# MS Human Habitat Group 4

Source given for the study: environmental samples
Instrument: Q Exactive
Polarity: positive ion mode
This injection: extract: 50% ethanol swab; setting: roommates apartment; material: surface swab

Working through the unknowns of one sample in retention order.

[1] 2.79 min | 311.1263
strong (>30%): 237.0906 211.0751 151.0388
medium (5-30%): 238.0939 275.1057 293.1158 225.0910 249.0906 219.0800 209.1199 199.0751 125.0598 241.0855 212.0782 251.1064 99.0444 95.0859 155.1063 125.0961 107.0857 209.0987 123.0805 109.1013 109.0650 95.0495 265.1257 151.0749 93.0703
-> Ranked ion formulas (unconfirmed): C19H19O4+, score 0.69; C11H23N2O6S+, score 0.24. Under C19H19O4+: fragments: 275.1057 C19H15O2+, 251.1064 C17H15O2+, 249.0906 C17H13O2+, 241.0855 C15H13O3+, 237.0906 C16H13O2+, 225.0910 C15H13O2+, 219.0800 C16H11O+, 211.0751 C14H11O2+, 199.0751 C13H11O2+, 151.0749 C9H11O2+, 151.0388 C8H7O3+, 125.0961 C8H13O+, 125.0598 C7H9O2+, 123.0805 C8H11O+, 109.1013 C8H13+, 109.0650 C7H9O+, 107.0857 C8H11+, 99.0444 C5H7O2+, 95.0859 C7H11+, 95.0495 C6H7O+, 93.0703 C7H9+. Precursor loses H2O to 293.1158, 2 H2O to 275.1057.

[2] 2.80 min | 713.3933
strong (>30%): 713.3919 [C31H62NaO16+ precursor]
weak (<5%): 137.0596 [C8H9O2+] 271.0957 89.0601 [C4H9O2+] 181.0517 272.1028 133.0875 297.1165 81.0347
-> C31H62NaO16+; most likely C31H62O16 as [M+Na]+. No structure assigned. This ion alone may not settle the call. (p = 0.87)

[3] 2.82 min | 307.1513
strong (>30%): 307.1511 [C15H24NaO5+ precursor]
medium (5-30%): 211.0751 245.0728 291.1003 99.0443 [C5H7O2+] 263.1101
weak (<5%): 109.0650 [C7H9O+] 123.0805 [C8H11O+] 263.0831 125.0961 [C8H13O+] 117.0911 [C6H13O2+] 107.0857 [C8H11+] 95.0495 [C6H7O+] 133.1010 135.0804 [C9H11O+] 95.0859 [C7H11+] 85.0653 [C5H9O+] 149.0960 [C10H13O+] 289.1452 93.0702 [C7H9+] 81.0703 [C6H9+] 127.0753 [C7H11O2+] 119.0855 [C9H11+] 109.1012 [C8H13+] 205.1221 [C13H17O2+] 163.1116 [C11H15O+] 291.1995 153.0909 [C9H13O2+]
-> C15H24NaO5+; most likely C15H24O5 as [M+Na]+. No structure assigned. (p = 0.75)

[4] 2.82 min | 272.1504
strong (>30%): 272.1501 [C14H18N5O+ precursor]
medium (5-30%): 173.0694 [C8H7N5+•] 174.0772 [C8H8N5+ loss of C6H10O]
weak (<5%): 219.1014 130.0499 237.1112 109.0650 [C7H9O+] 191.1066 249.0947 81.0705 [C6H9+] 95.0861 [C7H11+] 86.0969 [C5H12N+] 211.0750 [C12H9N3O+•] 88.0397 123.0804 [C8H11O+] 107.0859 [C8H11+] 99.0442 183.0828 125.0960 [C8H13O+] 251.0861 245.0686 84.0448 [C4H6NO+] 93.0702 [C7H9+] 165.0696 95.0504 254.1425 212.0820 [C12H10N3O+ loss of C2H8N2] 233.0792
-> Tentatively 1,N6-4-Oxo-(2E)-nonenal-adenine, CCCCCC(=O)Cc1cnc2c3[nH]cnc3ncn12 (C14H17N5O, [M+H]+). (p = 0.67).
Ranked candidates for C14H17N5O [M+H]+: 1,N6-4-Oxo-(2E)-nonenal-adenine, CCCCCC(=O)Cc1cnc2c3[nH]cnc3ncn12 67%; not listed 33%

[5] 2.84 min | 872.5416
strong (>30%): 89.0602 [C4H9O2+ from *CCOCCO] 133.0859
medium (5-30%): 87.0445 [C4H7O2+] 177.1120 [C8H17O4+ from *CCOCCOCCOCCO] 131.0702 [C6H11O3+]
weak (<5%): 90.0634 175.0963 134.0893 221.1380 117.0911 447.3466 107.0705
-> Likely OCCOCCOCCOCCOCCOCCOCCOCCOCCOCCOCCOCCOCCOCCOCCOCCOCCOCCOCCO (C38H78O20, [M+NH4]+). Class: Organooxygen compounds. (p = 0.73).
Ranked candidates for C38H78O20 [M+NH4]+: OCCOCCOCCOCCOCCOCCOCCOCCOCCOCCOCCOCCOCCOCCOCCOCCOCCOCCOCCO 73%; not listed 27%

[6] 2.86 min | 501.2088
strong (>30%): 501.2090 [C25H34NaO9+ precursor]
medium (5-30%): 89.0602 [C4H9O2+] 133.0859 469.2476 87.0445 [C4H7O2+] 341.1378 469.7488
weak (<5%): 480.2393 177.1118 [C8H17O4+] 323.1272 [C18H20NaO4+] 470.2494 109.0651 [C7H9O+] 181.0497 [C9H9O4+] 95.0505 196.0880 127.0768 86.0978 191.0726 123.0820 137.0613 233.0732 240.1154 262.1292 153.0563 99.0453 107.0867 153.0924 139.0761 [C8H11O2+]
-> [M+Na]+ of C25H34O9; a weak lead is OCC1OC(OC(CCc2ccc(O)cc2)CC(O)CCc2ccc(O)cc2)C(O)C(O)C1O or something close to it. This ion alone may not settle the call. (p = 0.51)

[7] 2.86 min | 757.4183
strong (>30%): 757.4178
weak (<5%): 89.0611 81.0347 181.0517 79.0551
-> Ion formula C33H66NaO17+; adduct and structure open. This ion alone may not settle the call.

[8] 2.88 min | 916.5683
strong (>30%): 89.0601 [C4H9O2+ from *CCOCCO] 133.0859
medium (5-30%): 87.0445 [C4H7O2+] 177.1120 [C8H17O4+ from *CCOCCOCCOCCO] 131.0704 [C6H11O3+]
weak (<5%): 175.0962 [C8H15O4+] 90.0634 134.0891 117.0911 107.0704 221.1383 447.3458
-> Likely OCCOCCOCCOCCOCCOCCOCCOCCOCCOCCOCCOCCOCCOCCOCCOCCOCCOCCOCCOCCO (C40H82O21, [M+NH4]+). (p = 0.77).
Ranked candidates for C40H82O21 [M+NH4]+: OCCOCCOCCOCCOCCOCCOCCOCCOCCOCCOCCOCCOCCOCCOCCOCCOCCOCCOCCOCCO 77%; not listed 23%

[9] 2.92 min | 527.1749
strong (>30%): 181.0492 [C9H9O4+]
medium (5-30%): 185.0805 [C9H13O4+] 182.0526 199.0598 [C9H11O5+] 325.0910 [C15H17O8+] 153.0544 [C8H9O3+]
weak (<5%): 155.0701 [C8H11O3+] 140.0465 343.1020 81.0339
-> [M+H]+ of C24H30O13; a weak lead is COc1cc(C(=O)OCC2OC(Oc3cc(OC)c(OC)c(OC)c3)C(O)C(O)C2O)cc(OC)c1O or something close to it. (p = 0.53).
Ranked candidates for C24H30O13 [M+H]+: COc1cc(C(=O)OCC2OC(Oc3cc(OC)c(OC)c(OC)c3)C(O)C(O)C2O)cc(OC)c1O 12%; COc1cc(OC)c(OC2OC(COC(=O)c3cc(OC)c(O)c(OC)c3)C(O)C(O)C2O)c(OC)c1 (in silico) 4%; not listed 84%

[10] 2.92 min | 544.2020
strong (>30%): 181.0492 [C9H9O4+]
medium (5-30%): 185.0805 [C9H13O4+] 182.0526 199.0597 [C9H11O5+] 325.0910 [C15H17O8+] 153.0544 [C8H9O3+]
weak (<5%): 343.1017 [C15H19O9+] 155.0700 [C8H11O3+] 186.0838 140.0465
-> [M+NH4]+ of C24H30O13; a weak lead is COc1cc(C(=O)OCC2OC(Oc3cc(OC)c(OC)c(OC)c3)C(O)C(O)C2O)cc(OC)c1O or something close to it. (p = 0.53).
Ranked candidates for C24H30O13 [M+NH4]+: COc1cc(C(=O)OCC2OC(Oc3cc(OC)c(OC)c(OC)c3)C(O)C(O)C2O)cc(OC)c1O 38%; not listed 62%

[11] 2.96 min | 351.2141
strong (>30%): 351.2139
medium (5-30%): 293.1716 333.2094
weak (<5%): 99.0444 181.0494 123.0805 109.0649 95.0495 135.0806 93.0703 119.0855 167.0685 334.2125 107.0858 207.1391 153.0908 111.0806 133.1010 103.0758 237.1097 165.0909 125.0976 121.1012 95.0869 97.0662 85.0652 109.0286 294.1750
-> Low-mass fragments fit 135.0806 C9H11O+, 123.0805 C8H11O+, 121.1012 C9H13+, 119.0855 C9H11+, 111.0806 C7H11O+, 109.0649 C7H9O+, 109.0286 C6H5O2+, 107.0858 C8H11+, 103.0758 C5H11O2+, 99.0444 C5H7O2+, 95.0495 C6H7O+, 93.0703 C7H9+, 85.0652 C5H9O+.

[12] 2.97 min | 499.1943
strong (>30%): 499.1928 [C25H32NaO9+ precursor]
medium (5-30%): 151.0388 [C8H7O3+] 89.0601 [C4H9O2+] 152.0421 133.0858
weak (<5%): 103.0392 [C4H7O3+] 181.0491 [C9H9O4+] 87.0445 [C4H7O2+] 185.0808 [C9H13O4+] 137.0596 [C8H9O2+] 169.0492 [C8H9O4+] 153.0452 177.1121 [C8H17O4+] 99.0443 [C5H7O2+] 153.0563 447.3478 95.0494 [C6H7O+] 186.0842 139.0402 289.1450 [C17H21O4+] 86.0977 170.0552 161.0617 296.0883 271.0996 167.0720 85.0296 123.0817
-> C25H32NaO9+; most likely C25H32O9 as [M+Na]+. No structure assigned. This ion alone may not settle the call. (p = 0.79)

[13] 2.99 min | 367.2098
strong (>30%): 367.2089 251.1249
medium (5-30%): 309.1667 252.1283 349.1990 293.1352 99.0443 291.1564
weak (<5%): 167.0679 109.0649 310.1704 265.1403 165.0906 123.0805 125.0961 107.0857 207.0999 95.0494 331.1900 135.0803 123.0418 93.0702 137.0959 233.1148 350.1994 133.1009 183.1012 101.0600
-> Reads as magnesium adduct ion (MgC16H36O5Cl+). (p = 0.67)

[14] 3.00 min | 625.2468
strong (>30%): 181.0493 [C9H9O4+]
medium (5-30%): 265.1430 [C15H21O4+] 182.0527 199.0598 [C9H11O5+] 343.1018 [C15H19O9+]
weak (<5%): 137.0596 [C8H9O2+] 325.0910 151.0389 155.0702 266.1465 247.1322 193.0858 140.0467 89.0602 163.0753 85.0288 184.0732 101.0599 111.0443
-> [M+H]+ of C30H40O14; a weak lead is COc1cc(C(=O)OCC2OC(OC3CC4(C)COC(C)(C3)C4(O)C=CC(C)=CC(=O)O)C(O)C(O)C2O)cc(OC)c1O or something close to it. (p = 0.64).
Ranked candidates for C30H40O14 [M+H]+: COc1cc(C(=O)OCC2OC(OC3CC4(C)COC(C)(C3)C4(O)C=CC(C)=CC(=O)O)C(O)C(O)C2O)cc(OC)c1O 64%; not listed 36%

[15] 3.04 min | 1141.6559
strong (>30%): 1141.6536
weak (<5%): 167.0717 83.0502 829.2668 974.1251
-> Ion formula probably C50H102NaO26+. This ion alone may not settle the call.

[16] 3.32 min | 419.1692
strong (>30%): 330.1092 [C18H18O6+•] 315.0857 [C17H15O6+] 167.0701 [C9H11O3+]
medium (5-30%): 205.0857 [C12H13O3+] 331.1130 217.0857 [C13H13O3+] 173.0596 [C11H9O2+] 383.1485 [C22H23O6+ loss of 2 H2O] 316.0894 247.0962 [C14H15O4+] 89.0602 [C4H9O2+] 351.1222 [C21H19O5+ loss of CH8O3] 343.1169 [C19H19O6+ loss of C3H8O2] 107.0494 [C7H7O+] 323.1265 [C20H19O4+ loss of C2H8O4] 168.0735 159.0803 [C11H11O+] 291.1009 [C19H15O3+] 187.0751 [C12H11O2+] 133.0858 145.0647 [C10H9O+] 269.0803 [C16H13O4+] 384.1520 206.0892 181.0495 [C9H9O4+] 369.1317 401.1588 [C22H25O7+ loss of H2O]
weak (<5%): 352.1274
-> Likely syringaresinol, COc1cc(C2OCC3C(c4cc(OC)c(O)c(OC)c4)OCC23)cc(OC)c1O or a close isomer (C22H26O8, [M+H]+). (p = 0.79).
Ranked candidates for C22H26O8 [M+H]+: syringaresinol, COc1cc(C2OCC3C(c4cc(OC)c(O)c(OC)c4)OCC23)cc(OC)c1O 33%; not listed 67%

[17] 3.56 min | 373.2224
strong (>30%): 83.0860 [C6H11+] 125.0961 [C8H13O+] 373.2221 [C19H33O7+ precursor] 97.1015 [C7H13+] 175.0964 [C8H15O4+] 111.0806 [C7H11O+]
medium (5-30%): 189.1119 [C9H17O4+] 107.0857 [C8H11+] 245.1420 242.1747 129.0910 [C7H13O2+] 157.0858 [C8H13O3+] 79.0548 [C6H7+] 151.0388 [C8H7O3+] 221.1169 93.0703 [C7H9+] 81.0704 [C6H9+] 213.1150 143.1064 [C8H15O2+] 139.0752 [C8H11O2+] 95.0869 137.0596 [C8H9O2+] 91.0546 [C7H7+] 355.2185 199.1355 135.0803 [C9H11O+] 109.0649 [C7H9O+] 303.0856
-> Ion formula probably C19H33O7+. A better scan would help confirm this. (p = 0.83)

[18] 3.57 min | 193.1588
strong (>30%): 135.1167 [C10H15+ loss of C3H6O] 175.1479 [C13H19+ loss of H2O] 133.1011
medium (5-30%): 107.0857 [C8H11+ loss of C5H10O] 193.1584 [C13H21O+ precursor] 119.0856 [C9H11+ loss of C4H10O] 93.0702 [C7H9+] 136.1200 161.0594 105.0701 [C8H9+ loss of C5H12O] 176.1512 95.0858 [C7H11+ loss of C6H10O] 133.0647 137.0959 [C9H13O+ loss of C4H8] 81.0703 [C6H9+]
weak (<5%): 123.1169 [C9H15+ loss of C4H6O] 147.1165 [C11H15+ loss of C2H6O] 134.1044 91.0546 135.0441 123.0805 109.1014 79.0547 121.1012 108.0890 89.0601 120.0887
-> C13H21O+; most likely C13H20O as [M+H]+. No structure assigned. (p = 0.80).
Ranked candidates for C13H20O [M+H]+: Ionone, CC(=O)C=CC1C(C)=CCCC1(C)C 8%; 1-(3-methyl-6-prop-1-en-2-ylcyclohex-2-en-1-yl)propan-2-one, C=C(C)C1CCC(C)=CC1CC(C)=O 5%; pseudoionone, CC(=O)C=CC=C(C)CCC=C(C)C 4%; not listed 83%

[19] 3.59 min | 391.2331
strong (>30%): 149.0231 [C8H5O3+] 373.2217 [C19H33O7+ loss of H2O] 83.0860 [C6H11+] 125.0961 [C8H13O+] 175.0963 [C8H15O4+]
medium (5-30%): 245.1378 [C12H21O5+] 111.0806 [C7H11O+] 97.1015 [C7H13+] 189.1118 [C9H17O4+] 217.1427 [C11H21O4+] 231.1218 [C11H19O5+] 213.1116 [C11H17O4+] 355.2108 [C19H31O6+ loss of 2 H2O] 227.1273 [C12H19O4+] 271.1898 [C15H27O4+] 203.1274 [C10H19O4+] 374.2253 157.0857 [C8H13O3+] 129.0910 [C7H13O2+] 107.0857 [C8H11+] 150.0264 167.0336 [C8H7O4+] 93.0702 [C7H9+] 139.0752 [C8H11O2+] 79.0547 [C6H7+] 95.0859 [C7H11+] 81.0704 [C6H9+] 143.1064 [C8H15O2+]
-> Ion formula probably C19H35O8+.
